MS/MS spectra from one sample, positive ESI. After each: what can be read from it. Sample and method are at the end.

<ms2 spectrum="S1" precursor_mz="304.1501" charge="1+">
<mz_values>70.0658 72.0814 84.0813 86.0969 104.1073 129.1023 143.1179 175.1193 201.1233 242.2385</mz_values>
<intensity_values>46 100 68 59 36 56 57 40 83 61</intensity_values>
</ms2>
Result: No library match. Tentative formulas, best first: C12H22N3O6+ (78% of fragment height). Low-mass fragments fit 129.1023 C6H13N2O+, 104.1073 C5H14NO+, 86.0969 C5H12N+, 84.0813 C5H10N+, 72.0814 C4H10N+, 70.0658 C4H8N+. Elutes at 1.3 min.

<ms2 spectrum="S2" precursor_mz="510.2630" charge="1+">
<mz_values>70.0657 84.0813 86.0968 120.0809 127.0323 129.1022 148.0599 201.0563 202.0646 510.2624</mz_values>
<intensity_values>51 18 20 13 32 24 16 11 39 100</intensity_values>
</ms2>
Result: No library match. Tentative formulas, best first: C25H40N3O6S+ (88% of fragment height). Low-mass fragments fit 120.0809 C8H10N+, 86.0968 C5H12N+, 84.0813 C5H10N+, 70.0657 C4H8N+. Elutes at 1.4 min.

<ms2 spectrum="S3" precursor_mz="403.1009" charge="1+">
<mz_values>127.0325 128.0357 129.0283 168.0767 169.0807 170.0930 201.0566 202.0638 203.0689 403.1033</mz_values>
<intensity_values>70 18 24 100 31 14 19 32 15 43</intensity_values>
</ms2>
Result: Best ion formula, uncertain: C14H21N6O4S2+. The selected precursor is its M+2 isotope peak. Elutes at 1.4 min.

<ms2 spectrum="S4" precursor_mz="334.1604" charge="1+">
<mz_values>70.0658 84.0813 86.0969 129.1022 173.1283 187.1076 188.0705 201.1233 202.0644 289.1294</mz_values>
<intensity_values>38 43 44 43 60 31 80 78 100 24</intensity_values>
<label>"C4H8N+" "C5H10N+" "C5H12N+" "C6H13N2O+" "C8H17N2O2+" "C8H15N2O3+" "C11H10NO2+" "C9H17N2O3+" "" ""</label>
</ms2>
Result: C13H24N3O7+; most likely C13H23N3O7 as [M+H]+. No structure assigned. Likely class: Polypeptides. Elutes at 1.4 min.

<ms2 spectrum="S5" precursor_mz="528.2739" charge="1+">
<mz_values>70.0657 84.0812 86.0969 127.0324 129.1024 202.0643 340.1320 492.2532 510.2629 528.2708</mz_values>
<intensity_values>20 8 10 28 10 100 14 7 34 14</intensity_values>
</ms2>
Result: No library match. Tentative formulas, best first: C25H42N3O7S+ (93% of fragment height). If right, neutral C25H41N3O7S, [M+H]+. If C25H42N3O7S+: main product ions: 510.2629 C25H40N3O6S+, 492.2532 C25H38N3O5S+, 202.0643 C7H12N3O2S+, 129.1024 C6H13N2O+, 127.0324 C5H7N2S+, 86.0969 C5H12N+, 84.0812 C5H10N+, 70.0657 C4H8N+. Elutes at 1.4 min.

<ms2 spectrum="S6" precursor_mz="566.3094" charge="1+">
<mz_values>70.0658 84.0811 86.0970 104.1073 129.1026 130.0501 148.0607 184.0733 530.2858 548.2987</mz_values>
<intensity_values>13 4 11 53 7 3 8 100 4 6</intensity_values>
<label>"C4H8N+" "C5H10N+" "C5H12N+" "C5H14NO+" "" "" "C5H10NO4+" "C5H15NO4P+" "" "C26H47NO9P+ (loss of H2O)"</label>
</ms2>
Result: Best ion formula, uncertain: C26H49NO10P+. Elutes at 1.4 min.

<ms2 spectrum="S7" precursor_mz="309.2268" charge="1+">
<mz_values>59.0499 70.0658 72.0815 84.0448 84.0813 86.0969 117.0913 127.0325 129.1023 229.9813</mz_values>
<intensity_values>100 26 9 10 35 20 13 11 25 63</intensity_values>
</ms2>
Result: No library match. No formula scored well. Low-mass fragments fit 129.1023 C6H13N2O+, 117.0913 C6H13O2+, 86.0969 C5H12N+, 84.0813 C5H10N+, 84.0448 C4H6NO+, 72.0815 C4H10N+, 70.0658 C4H8N+, 59.0499 C3H7O+. Elutes at 1.5 min.

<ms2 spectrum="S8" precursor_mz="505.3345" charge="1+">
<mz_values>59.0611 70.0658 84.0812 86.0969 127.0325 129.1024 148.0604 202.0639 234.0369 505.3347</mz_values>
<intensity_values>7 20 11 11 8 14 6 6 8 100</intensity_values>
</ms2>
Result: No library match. No formula scored well. Low-mass fragments fit 129.1024 C6H13N2O+, 86.0969 C5H12N+, 84.0812 C5H10N+, 70.0658 C4H8N+, 59.0611 C2H7N2+. Elutes at 1.5 min.

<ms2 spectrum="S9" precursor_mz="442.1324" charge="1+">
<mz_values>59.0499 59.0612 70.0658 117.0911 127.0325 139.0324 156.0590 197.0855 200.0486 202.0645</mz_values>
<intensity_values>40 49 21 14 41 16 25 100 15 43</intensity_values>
<label>"C3H7O+" "C2H7N2+" "C4H8N+" "C6H13O2+" "C5H7N2S+" "C6H7N2S+" "C6H10N3S+" "" "C7H10N3O2S+" "C7H12N3O2S+"</label>
</ms2>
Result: Best ion formula, uncertain: C16H24N7O4S2+. Another ion of the same compound would help confirm this. Elutes at 1.5 min.

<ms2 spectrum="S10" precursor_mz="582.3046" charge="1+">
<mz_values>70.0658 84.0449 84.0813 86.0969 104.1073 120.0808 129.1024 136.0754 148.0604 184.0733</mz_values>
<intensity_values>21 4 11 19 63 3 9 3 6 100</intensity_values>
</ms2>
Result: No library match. No formula scored well. Low-mass fragments fit 129.1024 C6H13N2O+, 104.1073 C5H14NO+, 86.0969 C5H12N+, 84.0813 C5H10N+, 70.0658 C4H8N+. Elutes at 1.6 min.

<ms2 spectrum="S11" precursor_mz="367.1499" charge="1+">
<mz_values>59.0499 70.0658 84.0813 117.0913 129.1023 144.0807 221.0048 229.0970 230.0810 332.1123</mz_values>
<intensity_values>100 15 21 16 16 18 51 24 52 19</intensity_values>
<label>"C3H7O+" "C4H8N+" "C5H10N+" "C6H13O2+" "C6H13N2O+" "C10H10N+" "" "C13H13N2O2+" "C13H12NO3+" "C17H18NO6+ (loss of H2O + NH3)"</label>
</ms2>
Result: [M+H]+ of C17H22N2O7; a weak lead is 1-beta-D-Glucopyranosyl-L-tryptophan, NC(Cc1cn(C2OC(CO)C(O)C(O)C2O)c2ccccc12)C(=O)O or something close to it. Elutes at 1.6 min.
Chance of each structure for C17H22N2O7 [M+H]+: Tryptophan 2-C-mannoside, NC(Cc1c(C2OC(CO)C(O)C(O)C2O)[nH]c2ccccc12)C(=O)O (16%); 1-beta-D-Glucopyranosyl-L-tryptophan, NC(Cc1cn(C2OC(CO)C(O)C(O)C2O)c2ccccc12)C(=O)O (8%); other (76%)

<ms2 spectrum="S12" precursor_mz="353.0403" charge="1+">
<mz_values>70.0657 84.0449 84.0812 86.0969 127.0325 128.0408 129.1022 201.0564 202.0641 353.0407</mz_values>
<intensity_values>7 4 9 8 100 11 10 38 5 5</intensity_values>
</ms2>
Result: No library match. No formula scored well. Low-mass fragments fit 86.0969 C5H12N+, 84.0812 C5H10N+, 70.0657 C4H8N+. Elutes at 1.6 min.

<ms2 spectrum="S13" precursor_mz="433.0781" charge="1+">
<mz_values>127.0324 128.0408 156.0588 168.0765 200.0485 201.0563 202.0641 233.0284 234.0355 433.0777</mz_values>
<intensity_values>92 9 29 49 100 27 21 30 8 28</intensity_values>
<label>"C5H7N2S+" "" "C6H10N3S+" "C7H10N3O2+" "C7H10N3O2S+" "" "" "" "" "precursor"</label>
</ms2>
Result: C14H21N6O4S3+; most likely C14H20N6O4S3 as [M+H]+. No structure assigned. Elutes at 1.6 min.
Chance of each structure for C14H20N6O4S3 [M+H]+: Cn1cnc(SSSc2ncn(C)c2CC(N)C(=O)O)c1CC(N)C(=O)O (in silico) (19%); other (81%)

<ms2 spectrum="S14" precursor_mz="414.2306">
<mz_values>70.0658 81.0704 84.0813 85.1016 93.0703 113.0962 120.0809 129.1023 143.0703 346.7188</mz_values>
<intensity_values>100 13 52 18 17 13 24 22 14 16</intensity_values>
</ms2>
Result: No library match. Tentative formulas, best first: C21H36NO5S+ (86% of fragment height). If right, neutral C21H35NO5S, [M+H]+. If C21H36NO5S+: fragment formulas: 143.0703 C7H11O3+, 120.0809 C8H10N+, 113.0962 C7H13O+, 93.0703 C7H9+, 85.1016 C6H13+, 84.0813 C5H10N+, 81.0704 C6H9+, 70.0658 C4H8N+. Elutes at 1.7 min.

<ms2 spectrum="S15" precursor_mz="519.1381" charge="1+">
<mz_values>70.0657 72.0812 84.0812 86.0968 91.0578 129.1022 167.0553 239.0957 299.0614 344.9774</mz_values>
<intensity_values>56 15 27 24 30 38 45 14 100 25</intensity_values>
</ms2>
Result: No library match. No formula scored well. Low-mass fragments fit 86.0968 C5H12N+, 84.0812 C5H10N+, 72.0812 C4H10N+, 70.0657 C4H8N+. Elutes at 1.7 min.

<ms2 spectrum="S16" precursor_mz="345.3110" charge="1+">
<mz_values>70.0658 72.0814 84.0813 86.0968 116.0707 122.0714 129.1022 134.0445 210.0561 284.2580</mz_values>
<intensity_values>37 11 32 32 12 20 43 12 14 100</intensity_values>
<label>"C4H8N+" "C4H10N+" "C5H10N+" "C5H12N+" "C5H10NO2+" "" "C6H13N2O+" "" "" "C17H34NO2+ (loss of C2H7NO)"</label>
</ms2>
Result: Best ion formula, uncertain: C19H41N2O3+. Elutes at 1.8 min.

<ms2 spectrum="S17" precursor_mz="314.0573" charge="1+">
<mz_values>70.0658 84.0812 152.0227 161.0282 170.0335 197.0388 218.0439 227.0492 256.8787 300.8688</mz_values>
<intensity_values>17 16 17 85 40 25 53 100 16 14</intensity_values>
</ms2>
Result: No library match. No formula scored well. Low-mass fragments fit 84.0812 C5H10N+, 70.0658 C4H8N+. Elutes at 1.8 min.

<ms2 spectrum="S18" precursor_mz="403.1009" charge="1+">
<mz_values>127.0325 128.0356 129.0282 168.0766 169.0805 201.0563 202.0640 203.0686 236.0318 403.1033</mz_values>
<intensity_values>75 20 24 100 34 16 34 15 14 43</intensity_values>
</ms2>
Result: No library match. No formula scored well. Low-mass fragments fit 168.0766 C7H10N3O2+. Elutes at 1.8 min.

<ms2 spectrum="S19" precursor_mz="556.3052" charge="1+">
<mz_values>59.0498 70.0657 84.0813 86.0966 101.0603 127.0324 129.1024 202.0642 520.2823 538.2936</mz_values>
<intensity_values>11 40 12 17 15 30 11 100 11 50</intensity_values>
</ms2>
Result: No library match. Tentative formulas, best first: C27H46N3O7S+ (89% of fragment height). Low-mass fragments fit 129.1024 C6H13N2O+, 101.0603 C5H9O2+, 86.0966 C5H12N+, 84.0813 C5H10N+, 70.0657 C4H8N+, 59.0498 C3H7O+. Elutes at 1.8 min.

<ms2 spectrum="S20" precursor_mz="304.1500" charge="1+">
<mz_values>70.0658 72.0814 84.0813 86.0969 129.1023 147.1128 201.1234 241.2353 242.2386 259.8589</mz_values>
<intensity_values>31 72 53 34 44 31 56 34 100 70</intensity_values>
<label>"C4H8N+" "C4H10N+" "C5H10N+" "C5H12N+" "C6H13N2O+" "C6H15N2O2+" "C9H17N2O3+" "" "" ""</label>
</ms2>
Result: C12H22N3O6+; most likely C12H21N3O6 as [M+H]+. No structure assigned. Elutes at 1.8 min.

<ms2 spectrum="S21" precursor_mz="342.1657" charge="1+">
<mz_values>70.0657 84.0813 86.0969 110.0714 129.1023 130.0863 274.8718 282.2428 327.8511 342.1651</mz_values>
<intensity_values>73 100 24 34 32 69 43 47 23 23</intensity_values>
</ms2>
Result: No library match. Tentative formulas, best first: C15H24N3O6+ (64% of fragment height). Low-mass fragments fit 129.1023 C6H13N2O+, 110.0714 C5H8N3+, 86.0969 C5H12N+, 84.0813 C5H10N+, 70.0657 C4H8N+. Elutes at 1.8 min.

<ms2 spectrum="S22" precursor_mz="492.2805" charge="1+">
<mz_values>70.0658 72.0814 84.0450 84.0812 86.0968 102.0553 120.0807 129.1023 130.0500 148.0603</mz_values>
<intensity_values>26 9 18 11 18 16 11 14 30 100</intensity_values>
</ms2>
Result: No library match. No formula scored well. Low-mass fragments fit 130.0500 C5H8NO3+, 129.1023 C6H13N2O+, 120.0807 C8H10N+, 102.0553 C4H8NO2+, 86.0968 C5H12N+, 84.0812 C5H10N+, 84.0450 C4H6NO+, 72.0814 C4H10N+, 70.0658 C4H8N+. Elutes at 1.8 min.

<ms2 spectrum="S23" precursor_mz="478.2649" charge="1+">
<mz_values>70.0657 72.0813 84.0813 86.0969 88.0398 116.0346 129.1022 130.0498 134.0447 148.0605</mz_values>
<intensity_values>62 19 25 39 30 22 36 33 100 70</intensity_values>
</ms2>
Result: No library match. No formula scored well. Low-mass fragments fit 130.0498 C5H8NO3+, 116.0346 C4H6NO3+, 88.0398 C3H6NO2+, 86.0969 C5H12N+, 84.0813 C5H10N+, 72.0813 C4H10N+, 70.0657 C4H8N+. Elutes at 1.9 min.

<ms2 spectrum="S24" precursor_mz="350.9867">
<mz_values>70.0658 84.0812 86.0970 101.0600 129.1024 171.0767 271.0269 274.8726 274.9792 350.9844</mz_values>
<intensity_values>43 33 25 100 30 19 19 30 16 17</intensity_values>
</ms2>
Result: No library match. No formula scored well. Low-mass fragments fit 129.1024 C6H13N2O+, 101.0600 C5H9O2+, 86.0970 C5H12N+, 84.0812 C5H10N+, 70.0658 C4H8N+. Elutes at 1.9 min.

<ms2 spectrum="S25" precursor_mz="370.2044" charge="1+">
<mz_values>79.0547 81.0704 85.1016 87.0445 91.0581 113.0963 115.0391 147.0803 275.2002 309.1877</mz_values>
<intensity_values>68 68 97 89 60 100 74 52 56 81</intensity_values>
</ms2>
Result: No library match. Tentative formulas, best first: C19H32NO4S+ (89% of fragment height). If right, neutral C19H31NO4S, [M+H]+. If C19H32NO4S+: peaks explained: 275.2002 C18H27O2+, 147.0803 C10H11O+, 115.0391 C5H7O3+, 113.0963 C7H13O+, 91.0581 C4H11S+, 87.0445 C4H7O2+, 85.1016 C6H13+, 81.0704 C6H9+, 79.0547 C6H7+. Elutes at 1.9 min.

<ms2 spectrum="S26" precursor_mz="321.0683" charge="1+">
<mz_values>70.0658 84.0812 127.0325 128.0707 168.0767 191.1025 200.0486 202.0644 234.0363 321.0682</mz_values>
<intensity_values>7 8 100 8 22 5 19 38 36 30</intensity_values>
<label>"C4H8N+" "C5H10N+" "C5H7N2S+" "C6H10NO2+" "C7H10N3O2+" "C7H15N2O4+" "C7H10N3O2S+" "C7H12N3O2S+" "C7H12N3O2S2+ (loss of C3H5NO2)" "precursor"</label>
</ms2>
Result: C10H17N4O4S2+; most likely C10H16N4O4S2 as [M+H]+. No structure assigned. Likely class: Carboxylic acids and derivatives. Elutes at 1.9 min.
Chance of each structure for C10H16N4O4S2 [M+H]+: Cn1cnc(SSCC(N)C(=O)O)c1CC(N)C(=O)O (in silico) (21%); other (79%)

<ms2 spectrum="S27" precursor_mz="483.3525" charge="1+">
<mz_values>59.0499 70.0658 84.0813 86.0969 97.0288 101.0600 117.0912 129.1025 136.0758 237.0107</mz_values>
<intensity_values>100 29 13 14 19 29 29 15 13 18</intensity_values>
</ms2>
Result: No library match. No formula scored well. Low-mass fragments fit 136.0758 C8H10NO+, 129.1025 C6H13N2O+, 117.0912 C6H13O2+, 101.0600 C5H9O2+, 97.0288 C5H5O2+, 86.0969 C5H12N+, 84.0813 C5H10N+, 70.0658 C4H8N+, 59.0499 C3H7O+. Elutes at 1.9 min.

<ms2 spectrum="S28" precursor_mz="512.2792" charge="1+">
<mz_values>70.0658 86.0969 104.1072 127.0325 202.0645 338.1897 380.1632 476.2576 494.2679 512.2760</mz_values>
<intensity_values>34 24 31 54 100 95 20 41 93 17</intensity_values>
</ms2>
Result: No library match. Tentative formulas, best first: C25H42N3O6S+ (97% of fragment height). If right, neutral C25H41N3O6S, [M+H]+. If C25H42N3O6S+: assigned ions: 494.2679 C25H40N3O5S+, 476.2576 C25H38N3O4S+, 380.1632 C18H26N3O4S+, 338.1897 C17H28N3O2S+, 202.0645 C7H12N3O2S+, 127.0325 C5H7N2S+, 104.1072 C5H14NO+, 86.0969 C5H12N+, 70.0658 C4H8N+. Elutes at 1.9 min.

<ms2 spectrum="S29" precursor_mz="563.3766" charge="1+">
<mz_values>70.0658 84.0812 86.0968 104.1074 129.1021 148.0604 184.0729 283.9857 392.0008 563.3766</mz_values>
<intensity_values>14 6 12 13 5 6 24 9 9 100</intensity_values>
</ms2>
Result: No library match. No formula scored well. Low-mass fragments fit 104.1074 C5H14NO+, 86.0968 C5H12N+, 84.0812 C5H10N+, 70.0658 C4H8N+. Elutes at 1.9 min.

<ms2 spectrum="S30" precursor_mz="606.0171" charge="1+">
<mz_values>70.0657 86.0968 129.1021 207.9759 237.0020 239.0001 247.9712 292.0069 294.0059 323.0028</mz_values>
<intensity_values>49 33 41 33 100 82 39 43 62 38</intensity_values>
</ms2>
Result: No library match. No formula scored well. Low-mass fragments fit 86.0968 C5H12N+, 70.0657 C4H8N+. Elutes at 2.0 min.

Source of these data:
Organism: Bathymodiolus azoricus
MS platform: Q Exactive
Preparation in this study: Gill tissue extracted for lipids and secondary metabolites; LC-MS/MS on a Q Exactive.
This injection: material: gill tissue
Study: Bathymodiolus comp
MassIVE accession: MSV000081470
